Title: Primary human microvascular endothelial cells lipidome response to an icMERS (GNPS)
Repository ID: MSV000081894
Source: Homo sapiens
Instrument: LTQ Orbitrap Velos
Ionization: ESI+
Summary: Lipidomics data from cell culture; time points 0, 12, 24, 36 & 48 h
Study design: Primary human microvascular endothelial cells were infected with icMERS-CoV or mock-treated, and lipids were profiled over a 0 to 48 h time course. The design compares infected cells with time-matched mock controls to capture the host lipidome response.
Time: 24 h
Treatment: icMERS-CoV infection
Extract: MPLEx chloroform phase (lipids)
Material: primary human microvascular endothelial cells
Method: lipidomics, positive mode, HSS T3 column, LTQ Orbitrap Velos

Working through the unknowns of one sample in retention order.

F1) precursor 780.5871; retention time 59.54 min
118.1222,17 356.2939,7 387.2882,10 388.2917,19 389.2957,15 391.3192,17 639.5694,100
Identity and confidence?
Likely formula C45H82NO7P ([M+H]+, ion C45H83NO7P+). Class: Glycerophospholipids. Estimated probability 0.89.
Fragment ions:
  m/z 118.1222 C6H16NO+
  m/z 356.2939 C24H38NO+
  m/z 387.2882 C25H39O3+
  m/z 391.3192 C25H43O3+
  m/z 639.5694 C43H75O3+

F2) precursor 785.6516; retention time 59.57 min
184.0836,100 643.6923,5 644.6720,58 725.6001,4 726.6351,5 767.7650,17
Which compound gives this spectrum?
Probably SM 40:2;O2, C45H89N2O6P, as [M+H]+. This scan alone may not settle the call. Estimated probability 0.77.
Fragment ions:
  m/z 184.0836 C8H12N2O3+•

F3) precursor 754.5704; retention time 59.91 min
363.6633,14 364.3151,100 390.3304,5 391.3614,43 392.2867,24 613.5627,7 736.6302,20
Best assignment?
Composition C43H81NO7P+; not identified further. This scan alone may not settle the call.

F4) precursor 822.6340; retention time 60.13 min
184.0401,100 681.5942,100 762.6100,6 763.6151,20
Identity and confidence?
Ion formula probably C48H89NO7P+.

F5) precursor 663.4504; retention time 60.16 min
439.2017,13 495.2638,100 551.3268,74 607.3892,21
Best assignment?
Likely Tris(2,4-di-tert-butylphenyl)phosphate, CC(C)(C)c1ccc(OP(=O)(Oc2ccc(C(C)(C)C)cc2C(C)(C)C)Oc2ccc(C(C)(C)C)cc2C(C)(C)C)c(C(C)(C)C)c1 or a close isomer (C42H63O4P, [M+H]+). Class: Organic phosphoric acids and derivatives. Estimated probability 0.75.
Fragment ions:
  m/z 439.2017 C26H32O4P+
  m/z 495.2638 C30H40O4P+
  m/z 551.3268 C34H48O4P+
  m/z 607.3892 C38H56O4P+ (C4H8 lost)
Structure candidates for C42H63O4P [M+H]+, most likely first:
  Tris(2,4-di-tert-butylphenyl)phosphate, CC(C)(C)c1ccc(OP(=O)(Oc2ccc(C(C)(C)C)cc2C(C)(C)C)Oc2ccc(C(C)(C)C)cc2C(C)(C)C)c(C(C)(C)C)c1: 40%
  tris(3,5-ditert-butylphenyl) phosphate, CC(C)(C)c1cc(OP(=O)(Oc2cc(C(C)(C)C)cc(C(C)(C)C)c2)Oc2cc(C(C)(C)C)cc(C(C)(C)C)c2)cc(C(C)(C)C)c1: 4%
  something else: 56%

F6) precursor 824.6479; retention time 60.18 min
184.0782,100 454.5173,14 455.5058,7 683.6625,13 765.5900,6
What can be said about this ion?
Ion formula probably C48H91NO7P+. Much of the strong signal is not assigned to this ion.

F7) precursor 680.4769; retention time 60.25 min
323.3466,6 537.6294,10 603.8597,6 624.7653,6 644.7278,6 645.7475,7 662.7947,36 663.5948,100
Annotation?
Ion formula probably C42H67NO4P+. Another ion of the same compound would help confirm this. Much of the strong signal is not assigned to this ion.

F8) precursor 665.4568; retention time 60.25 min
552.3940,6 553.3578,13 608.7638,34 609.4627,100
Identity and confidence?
Ion formula probably C42H64O4P+. What was isolated is the M+2 isotope of that ion.

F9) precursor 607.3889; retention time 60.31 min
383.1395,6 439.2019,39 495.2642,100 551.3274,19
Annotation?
Likely formula C38H55O4P ([M+H]+, ion C38H56O4P+). Class: Organic phosphoric acids and derivatives. Estimated probability 0.88.
Fragment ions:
  m/z 383.1395 C22H24O4P+
  m/z 439.2019 C26H32O4P+
  m/z 495.2642 C30H40O4P+
  m/z 551.3274 C34H48O4P+ (C4H8 lost)
Structure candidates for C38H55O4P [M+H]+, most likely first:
  CC(C)(C)c1ccc(OP(=O)(Oc2ccc(C(C)(C)C)cc2C(C)(C)C)Oc2ccc(C(C)(C)C)cc2C(C)(C)C)cc1 (in silico): 16%
  (2-tert-butylphenyl) bis(2,4-ditert-butylphenyl) phosphate, CC(C)(C)c1ccc(OP(=O)(Oc2ccccc2C(C)(C)C)Oc2ccc(C(C)(C)C)cc2C(C)(C)C)c(C(C)(C)C)c1: 4%
  something else: 80%

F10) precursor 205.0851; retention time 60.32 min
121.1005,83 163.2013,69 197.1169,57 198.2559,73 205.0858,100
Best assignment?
Ion formula probably C12H13O3+.

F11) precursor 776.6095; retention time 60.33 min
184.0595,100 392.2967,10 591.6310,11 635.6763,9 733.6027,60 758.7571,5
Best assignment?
Tentatively the lipid PC 35:0 (C43H86NO8P, [M+H]+). This scan alone may not settle the call. Estimated probability 0.58.
Fragment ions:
  m/z 184.0595 C8H10NO4+

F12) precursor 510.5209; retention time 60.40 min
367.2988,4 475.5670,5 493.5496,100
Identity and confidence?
Ion formula probably C33H68NO2+. This scan alone may not settle the call. Much of the strong signal is not assigned to this ion.

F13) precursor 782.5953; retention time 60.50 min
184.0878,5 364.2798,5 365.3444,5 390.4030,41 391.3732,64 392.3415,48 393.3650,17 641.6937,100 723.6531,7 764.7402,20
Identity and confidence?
Ion formula probably C45H83NO7P+. What was isolated is the M+2 isotope of that ion.

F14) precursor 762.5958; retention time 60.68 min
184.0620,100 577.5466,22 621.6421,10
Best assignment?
Ion formula probably C42H85NO8P+. This scan alone may not settle the call.

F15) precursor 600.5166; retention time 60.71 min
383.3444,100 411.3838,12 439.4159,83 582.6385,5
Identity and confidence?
Ion formula probably C35H70NO6+. This scan alone may not settle the call. Much of the strong signal is not assigned to this ion.

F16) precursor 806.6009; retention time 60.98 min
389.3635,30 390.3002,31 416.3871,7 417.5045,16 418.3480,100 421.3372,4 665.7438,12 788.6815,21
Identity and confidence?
Ion formula probably C47H85NO7P+. This scan alone may not settle the call.

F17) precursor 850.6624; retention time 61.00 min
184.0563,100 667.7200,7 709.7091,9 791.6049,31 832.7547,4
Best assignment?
Ion formula probably C50H93NO7P+. This scan alone may not settle the call.

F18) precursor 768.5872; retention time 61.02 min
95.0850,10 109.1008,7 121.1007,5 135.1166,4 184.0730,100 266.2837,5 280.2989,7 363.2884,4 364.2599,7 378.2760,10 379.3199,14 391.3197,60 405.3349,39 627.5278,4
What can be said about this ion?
Ion formula probably C44H83NO7P+. Class: Glycerophospholipids. Estimated probability 0.83.
Fragment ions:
  m/z 95.0850 C7H11+
  m/z 109.1008 C8H13+
  m/z 121.1007 C9H13+
  m/z 135.1166 C10H15+
  m/z 184.0730 C5H15NO4P+
  m/z 266.2837 C18H36N+
  m/z 280.2989 C19H38N+
  m/z 363.2884 C23H39O3+
  m/z 364.2599 C18H39NO4P+
  m/z 378.2760 C19H41NO4P+
  m/z 379.3199 C24H43O3+
  m/z 391.3197 C25H43O3+
  m/z 405.3349 C26H45O3+

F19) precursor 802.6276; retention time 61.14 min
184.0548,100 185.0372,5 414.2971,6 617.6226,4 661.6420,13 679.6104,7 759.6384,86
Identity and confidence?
Composition C45H89NO8P+; not identified further. This scan alone may not settle the call. Much of the strong signal is not assigned to this ion.

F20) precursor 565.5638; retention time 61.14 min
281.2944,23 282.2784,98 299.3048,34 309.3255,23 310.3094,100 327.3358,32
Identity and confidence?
Likely N-[2-(hexadecanoylamino)ethyl]octadecanamide, CCCCCCCCCCCCCCCCCC(=O)NCCNC(=O)CCCCCCCCCCCCCCC or a close isomer (C36H72N2O2, [M+H]+). Class: Fatty Acyls. Estimated probability 0.73.
Fragment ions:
  m/z 281.2944 C18H37N2+
  m/z 282.2784 C18H36NO+
  m/z 299.3048 C18H39N2O+
  m/z 309.3255 C20H41N2+
  m/z 310.3094 C20H40NO+
  m/z 327.3358 C20H43N2O+
Structure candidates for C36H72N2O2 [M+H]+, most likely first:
  N-[2-(hexadecanoylamino)ethyl]octadecanamide, CCCCCCCCCCCCCCCCCC(=O)NCCNC(=O)CCCCCCCCCCCCCCC: 73%
  something else: 27%

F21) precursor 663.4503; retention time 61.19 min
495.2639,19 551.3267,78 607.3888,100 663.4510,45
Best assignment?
[M+H]+ of C42H63O4P, probably Tris(2,4-di-tert-butylphenyl)phosphate, CC(C)(C)c1ccc(OP(=O)(Oc2ccc(C(C)(C)C)cc2C(C)(C)C)Oc2ccc(C(C)(C)C)cc2C(C)(C)C)c(C(C)(C)C)c1. Class: Organic phosphoric acids and derivatives. Estimated probability 0.78.
Fragment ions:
  m/z 495.2639 C30H40O4P+
  m/z 551.3267 C34H48O4P+
  m/z 607.3888 C38H56O4P+ (C4H8 lost)
  m/z 663.4510 C42H64O4P+ (precursor)
Structure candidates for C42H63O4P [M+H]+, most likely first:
  Tris(2,4-di-tert-butylphenyl)phosphate, CC(C)(C)c1ccc(OP(=O)(Oc2ccc(C(C)(C)C)cc2C(C)(C)C)Oc2ccc(C(C)(C)C)cc2C(C)(C)C)c(C(C)(C)C)c1: 78%
  something else: 22%

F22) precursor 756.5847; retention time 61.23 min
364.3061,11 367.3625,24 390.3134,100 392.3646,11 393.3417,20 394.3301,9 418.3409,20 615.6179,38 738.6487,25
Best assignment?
Ion formula probably C43H83NO7P+. This scan alone may not settle the call.

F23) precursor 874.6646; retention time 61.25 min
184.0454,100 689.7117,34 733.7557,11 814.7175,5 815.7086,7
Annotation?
Ion formula probably C52H93NO7P+.

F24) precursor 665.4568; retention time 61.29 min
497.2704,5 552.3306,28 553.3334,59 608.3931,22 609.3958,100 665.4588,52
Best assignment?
Ion formula probably C42H64O4P+. What was isolated is the M+2 isotope of that ion.

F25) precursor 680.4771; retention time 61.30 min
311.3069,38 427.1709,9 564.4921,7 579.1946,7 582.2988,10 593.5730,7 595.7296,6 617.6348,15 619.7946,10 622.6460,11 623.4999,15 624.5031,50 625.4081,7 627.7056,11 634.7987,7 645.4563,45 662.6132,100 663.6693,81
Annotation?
Ion formula probably C42H67NO4P+. Another ion of the same compound would help confirm this.
